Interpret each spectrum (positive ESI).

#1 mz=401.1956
401.196 ... 100 C23H29O6+ precursor
383.225 ... 15
383.185 ... 32
355.189 ... 14
337.180 ... 13
225.129 ... 11 C16H17O+
185.133 ... 12 C14H17+
171.118 ... 16 C13H15+
123.081 ... 12 C8H11O+
109.102 ... 13 C8H13+
Result: Ion formula C23H29O6+; adduct and structure open. Confidence 0.98. Observed at 538 s.
Candidates for C23H28O6 [M+H]+, with the chance of each: 0.42 CC12CCC(=O)C=C1CC(C(=O)O)C1C3CCC4(CCC(=O)O4)C3(C)CC3OC312; 0.22 CC12CC3OC34C(C3CC5(CC(=O)CCC54C)OC3=O)C1CCC21CCC(=O)O1; 0.36 something else

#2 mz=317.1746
317.175 ... 100 C19H25O4+ precursor
299.165 ... 42 C19H23O3+ loss of H2O
271.170 ... 49 C18H23O2+ loss of CH2O2
257.153 ... 24
243.138 ... 21
239.143 ... 22 C17H19O+ loss of C2H6O3
211.149 ... 23 C16H19+
183.117 ... 19 C14H15+
171.117 ... 26 C13H15+
157.102 ... 22 C12H13+
Result: Likely formula C19H24O4 ([M+H]+, ion C19H25O4+). Confidence 0.74. Observed at 539 s.

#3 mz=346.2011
346.202 ... 100 C20H28NO4+ precursor
329.175 ... 16 C20H25O4+ loss of NH3
329.137 ... 4
328.196 ... 6
311.164 ... 10
300.168 ... 4
286.180 ... 26
283.169 ... 10 C19H23O2+ loss of CH5NO2
220.133 ... 23 C13H18NO2+
183.117 ... 5 C14H15+
Result: Ion formula C20H28NO4+; adduct and structure open. Confidence 1.00. Observed at 541 s.

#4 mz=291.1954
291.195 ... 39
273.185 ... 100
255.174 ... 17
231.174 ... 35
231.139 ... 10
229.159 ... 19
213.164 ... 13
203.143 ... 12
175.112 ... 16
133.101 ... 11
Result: Likely formula C18H26O3 ([M+H]+, ion C18H27O3+). Observed at 544 s.

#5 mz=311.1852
311.187 ... 3 C17H27O5+ precursor
293.175 ... 4 C17H25O4+ loss of H2O
255.123 ... 11 C13H19O5+ loss of C4H8
237.112 ... 65 C13H17O4+ loss of C4H10O
209.117 ... 100 C12H17O3+
191.107 ... 5 C12H15O2+
181.122 ... 4
181.050 ... 4 C9H9O4+
153.055 ... 10 C8H9O3+
111.044 ... 5 C6H7O2+
Result: Tentative composition C17H27O5+. Confidence 0.83. Observed at 551 s.

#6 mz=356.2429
311.185 ... 45 C17H27O5+ loss of C2H7N
293.175 ... 24 C17H25O4+ loss of C2H9NO
255.123 ... 32 C13H19O5+
237.112 ... 100
209.117 ... 78 C12H17O3+
192.115 ... 3
191.107 ... 3
181.050 ... 3
153.055 ... 4 C8H9O3+
111.044 ... 2
Result: Likely formula C19H30O5 ([M+NH4]+, ion C19H34NO5+). Confidence 0.87. Observed at 554 s.

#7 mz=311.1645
311.162 ... 4 C20H23O3+ precursor
293.180 ... 5
255.123 ... 14
237.112 ... 79
227.107 ... 15 C15H15O2+ loss of C5H8O
209.117 ... 100 C12H17O3+
191.107 ... 5 C12H15O2+
181.050 ... 4
153.055 ... 10 C8H9O3+
111.044 ... 5 C6H7O2+
Result: Tentative composition C20H23O3+. Another ion of the same compound would help confirm this. Confidence 0.71. Observed at 557 s.

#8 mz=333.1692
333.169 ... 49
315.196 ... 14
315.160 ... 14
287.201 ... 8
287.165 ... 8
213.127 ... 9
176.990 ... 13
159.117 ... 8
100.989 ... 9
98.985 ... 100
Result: Ion formula C19H25O5+; adduct and structure open. A better scan would help confirm this. Much of the strong signal is not assigned to this ion. Observed at 558 s.

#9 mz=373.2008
373.201 ... 100 C22H29O5+ precursor
355.190 ... 30
327.196 ... 17 C21H27O3+ loss of CH2O2
309.185 ... 18
295.170 ... 20 C20H23O2+ loss of C2H6O3
295.133 ... 16 C19H19O3+ loss of C3H10O2
199.112 ... 22 C14H15O+
171.116 ... 23
133.101 ... 19 C10H13+
119.086 ... 17 C9H11+
Result: Ion formula C22H29O5+; adduct and structure open. Confidence 1.00. Observed at 558 s.
Candidates for C22H30O6 [M+H-H2O]+, with the chance of each: 0.16 Neoquassin, COC1=CC(C)C2CC3OC(O)CC4C(C)=C(OC)C(=O)C(C2(C)C1=O)C34C; 0.03 Picrasin D, COC1=CC(C)C2CC3OC(=O)CC4C(C)C5OCOC5C(C2(C)C1=O)C34C; 0.81 something else

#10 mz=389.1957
389.196 ... 100 C22H29O6+ precursor
371.224 ... 20
371.185 ... 24
357.169 ... 19
311.164 ... 19
159.117 ... 14 C12H15+
157.102 ... 16 C12H13+
145.101 ... 14 C11H13+
133.102 ... 16 C10H13+
107.086 ... 18 C8H11+
Result: Likely formula C22H28O6 ([M+H]+, ion C22H29O6+). Confidence 0.84. Observed at 559 s.
Candidates for C22H28O6 [M+H]+, with the chance of each: 0.45 Quassin, COC1=CC(C)C2CC3OC(=O)CC4C(C)=C(OC)C(=O)C(C2(C)C1=O)C34C; 0.05 COC1=CC(C)C2CC3OC(=O)C=C4C(C)C5OCOC5C(C43C)C2(C)C1=O; 0.04 COC(=O)C1CC(C)C(=O)C2C1(C)CCC1C(=O)OC(c3ccoc3)CC12C; 0.46 something else

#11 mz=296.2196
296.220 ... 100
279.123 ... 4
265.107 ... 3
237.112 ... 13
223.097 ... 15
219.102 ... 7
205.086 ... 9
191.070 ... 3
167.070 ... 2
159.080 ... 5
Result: Unassigned. Observed at 563 s.

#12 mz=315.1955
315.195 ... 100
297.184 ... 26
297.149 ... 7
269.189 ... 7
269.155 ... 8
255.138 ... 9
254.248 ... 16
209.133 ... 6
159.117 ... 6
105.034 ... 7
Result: Ion formula C20H27O3+; adduct and structure open. Observed at 566 s.

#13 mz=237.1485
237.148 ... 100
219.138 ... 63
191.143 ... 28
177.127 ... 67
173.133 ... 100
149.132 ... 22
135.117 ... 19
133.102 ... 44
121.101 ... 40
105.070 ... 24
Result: Losses from the precursor: H2O to 219.138, CH2O2 to 191.143, C2H4O2 to 177.127, CH2O2 + H2O to 173.133. Fragments with one fitting formula: 173.133 C13H17+, 149.132 C11H17+, 135.117 C10H15+, 133.102 C10H13+, 121.101 C9H13+, 105.070 C8H9+. Observed at 566 s.

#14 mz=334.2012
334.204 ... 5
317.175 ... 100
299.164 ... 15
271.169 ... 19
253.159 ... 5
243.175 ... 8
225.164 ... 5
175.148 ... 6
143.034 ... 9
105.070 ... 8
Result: Likely formula C19H24O4 ([M+NH4]+, ion C19H28NO4+). Observed at 568 s.

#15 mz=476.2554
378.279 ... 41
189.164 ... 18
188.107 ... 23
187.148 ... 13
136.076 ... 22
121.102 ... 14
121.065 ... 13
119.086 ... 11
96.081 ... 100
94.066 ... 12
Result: Losses from the precursor: H3PO4 to 378.279. Fragments with one fitting formula: 136.076 C8H10NO+, 121.102 C9H13+, 121.065 C8H9O+, 119.086 C9H11+, 96.081 C6H10N+, 94.066 C6H8N+. Often a marker: 136.076 (tyrosine immonium); isomers are possible. Observed at 570 s.

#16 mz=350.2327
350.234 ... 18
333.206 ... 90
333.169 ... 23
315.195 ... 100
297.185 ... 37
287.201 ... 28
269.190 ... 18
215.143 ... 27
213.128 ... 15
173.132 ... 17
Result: Likely formula C20H28O4 ([M+NH4]+, ion C20H32NO4+). Observed at 570 s.

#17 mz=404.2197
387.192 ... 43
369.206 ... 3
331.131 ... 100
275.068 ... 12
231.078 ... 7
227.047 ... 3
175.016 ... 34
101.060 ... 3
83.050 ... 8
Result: Likely metal adduct ion. Confidence 0.57. Observed at 573 s.

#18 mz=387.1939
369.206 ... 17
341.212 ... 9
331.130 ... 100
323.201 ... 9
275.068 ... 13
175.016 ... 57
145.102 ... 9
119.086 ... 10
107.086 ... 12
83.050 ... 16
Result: Tentative composition C21H32KO4+. A better scan would help confirm this. Observed at 574 s.

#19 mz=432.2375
415.211 ... 17
397.198 ... 23
383.185 ... 9
369.206 ... 13 C23H29O4+ loss of CH5NO2
159.117 ... 9 C12H15+
135.081 ... 42 C9H11O+
119.086 ... 100 C9H11+
109.066 ... 9 C7H9O+
107.086 ... 16 C8H11+
95.086 ... 9 C7H11+
Result: Likely Eplerenone, COC(=O)C1CC2=CC(=O)CCC2(C)C23OC2CC2(C)C(CCC24CCC(=O)O4)C13 (C24H30O6, [M+NH4]+). Confidence 0.78. Observed at 580 s.
Candidates for C24H30O6 [M+NH4]+, with the chance of each: 0.78 Eplerenone, COC(=O)C1CC2=CC(=O)CCC2(C)C23OC2CC2(C)C(CCC24CCC(=O)O4)C13; 0.04 Austinoneol, C=C1C2(C)CC3=C(C)C4(C=CC(=O)OC4(C)C)CCC3(C)C1(C(=O)OC)C(=O)C2O; 0.03 CC(=O)C1CC(=O)C2(C)C1(C)CC(=O)C13OC21C(=O)CC1C(C)(C)C(=O)CCC13C; 0.15 something else

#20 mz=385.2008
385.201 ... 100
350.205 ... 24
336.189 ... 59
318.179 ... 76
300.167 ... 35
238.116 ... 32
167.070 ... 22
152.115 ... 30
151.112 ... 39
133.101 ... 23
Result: Tentative composition C23H29O5+. Observed at 582 s.

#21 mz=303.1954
303.196 ... 100 C19H27O3+ precursor
285.185 ... 58
285.149 ... 32
257.191 ... 25 C18H25O+ loss of CH2O2
257.154 ... 34
243.138 ... 34
201.127 ... 24 C14H17O+
197.133 ... 27 C15H17+
133.102 ... 23 C10H13+
95.086 ... 24 C7H11+
Result: Ion formula C19H27O3+; adduct and structure open. Confidence 0.99. Observed at 583 s.

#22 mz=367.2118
161.096 ... 69 C11H13O+
159.117 ... 91 C12H15+
157.101 ... 89 C12H13+
145.101 ... 88 C11H13+
119.086 ... 100 C9H11+
109.101 ... 68 C8H13+
109.065 ... 67 C7H9O+
107.086 ... 87 C8H11+
95.086 ... 86 C7H11+
81.070 ... 66 C6H9+
Result: Likely formula C20H30O6 ([M+H]+, ion C20H31O6+). Confidence 0.83. Observed at 584 s.
Candidates for C20H30O6 [M+H]+, with the chance of each: 0.20 CC1CCC2(C)C(CC(O)C(O)C23CO3)C1(C)CCC1=CC(=O)OC1O; 0.10 Chaparrolide, CC1CC(O)C(O)C2(C)C1CC1OC(=O)CC3C(C)C(O)C(=O)C2C13C; 0.04 COC1C(C)C2CC(=O)OC3CC4CCC(O)C(=O)C4(C)C(C1O)C32C; 0.66 something else

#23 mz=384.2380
335.185 ... 73
317.175 ... 100
299.164 ... 36 C19H23O3+ loss of CH11NO3
271.169 ... 18 C18H23O2+
237.112 ... 59 C13H17O4+
179.107 ... 28 C11H15O2+
177.091 ... 25 C11H13O2+
167.070 ... 39 C9H11O3+
151.112 ... 51 C10H15O+
139.075 ... 23 C8H11O2+
Result: Likely formula C20H30O6 ([M+NH4]+, ion C20H34NO6+). Confidence 1.00. Observed at 589 s.

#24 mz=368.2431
333.205 ... 100
333.168 ... 22
315.196 ... 67 C20H27O3+ loss of 2 H2O + NH3
297.185 ... 22 C20H25O2+ loss of H9NO3
291.196 ... 21 C18H27O3+ loss of C2H7NO2
287.200 ... 33
185.133 ... 23 C14H17+
171.117 ... 31 C13H15+
119.086 ... 23 C9H11+
95.086 ... 23 C7H11+
Result: Likely formula C20H30O5 ([M+NH4]+, ion C20H34NO5+). Confidence 0.96. Observed at 590 s.

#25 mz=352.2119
335.186 ... 19 C19H27O5+ loss of NH3
317.175 ... 25 C19H25O4+ loss of H2O + NH3
303.159 ... 82 C18H23O4+ loss of CH7NO
285.149 ... 100
275.164 ... 78 C17H23O3+ loss of C2H7NO2
271.169 ... 29
257.154 ... 78 C17H21O2+ loss of C2H9NO3
243.174 ... 33 C17H23O+
231.174 ... 48 C16H23O+
229.159 ... 21 C16H21O+
Result: Likely formula C19H26O5 ([M+NH4]+, ion C19H30NO5+). Confidence 1.00. Observed at 591 s.

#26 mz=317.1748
317.174 ... 100 C19H25O4+ precursor
299.200 ... 44
299.165 ... 39 C19H23O3+ loss of H2O
271.170 ... 36 C18H23O2+ loss of CH2O2
257.154 ... 41 C17H21O2+ loss of C2H4O2
243.138 ... 31 C16H19O2+ loss of C3H6O2
239.143 ... 28 C17H19O+ loss of C2H6O3
211.148 ... 32 C16H19+
197.133 ... 31 C15H17+
133.101 ... 28 C10H13+
Result: Likely formula C19H24O4 ([M+H]+, ion C19H25O4+). Confidence 0.72. Observed at 592 s.

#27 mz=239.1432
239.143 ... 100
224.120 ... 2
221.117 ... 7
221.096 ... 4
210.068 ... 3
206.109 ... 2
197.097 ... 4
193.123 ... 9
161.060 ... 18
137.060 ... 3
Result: Tentative composition C17H19O+. A better scan would help confirm this. Observed at 592 s.

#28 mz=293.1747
265.180 ... 5 C16H25O3+ loss of CO
237.112 ... 100 C13H17O4+ loss of C4H8
219.102 ... 11 C13H15O3+ loss of C4H10O
209.117 ... 71 C12H17O3+ loss of C5H8O
195.102 ... 5 C11H15O3+ loss of C6H10O
191.107 ... 20 C12H15O2+
181.122 ... 5 C11H17O2+
181.050 ... 27 C9H9O4+
153.055 ... 14 C8H9O3+
111.044 ... 7 C6H7O2+
Result: Likely formula C17H24O4 ([M+H]+, ion C17H25O4+). Confidence 0.84. Observed at 593 s.

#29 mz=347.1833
347.184 ... 100 C18H28NaO5+ precursor
329.212 ... 8
329.175 ... 9 C18H26NaO4+ loss of H2O
315.159 ... 9
291.120 ... 10 C14H20NaO5+ loss of C4H8
287.164 ... 10 C18H23O3+ loss of H5NaO2
269.155 ... 8 C18H21O2+ loss of H7NaO3
171.117 ... 8 C13H15+
158.072 ... 8 C11H10O+•
157.101 ... 8 C12H13+
Result: Tentative composition C18H28NaO5+. Confidence 0.55. Observed at 593 s.

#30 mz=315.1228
297.185 ... 5
269.190 ... 4
255.139 ... 4
213.127 ... 3
209.133 ... 3
197.132 ... 3
157.101 ... 3
149.060 ... 100 C9H9O2+
105.034 ... 21 C7H5O+
95.050 ... 3
Result: [M+H]+ of C18H18O5; probably Diethylene glycol dibenzoate, O=C(OCCOCCOC(=O)c1ccccc1)c1ccccc1 or a near isomer. Confidence 0.78. Observed at 595 s.
Candidates for C18H18O5 [M+H]+, with the chance of each: 0.30 Diethylene glycol dibenzoate, O=C(OCCOCCOC(=O)c1ccccc1)c1ccccc1; 0.70 something else

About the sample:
Source given for the study: environmental samples
Mass spectrometer: Q Exactive
Preparation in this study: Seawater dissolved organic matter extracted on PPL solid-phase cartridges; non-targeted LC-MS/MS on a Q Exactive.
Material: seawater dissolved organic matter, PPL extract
Extract: PPL solid-phase extraction
Setting: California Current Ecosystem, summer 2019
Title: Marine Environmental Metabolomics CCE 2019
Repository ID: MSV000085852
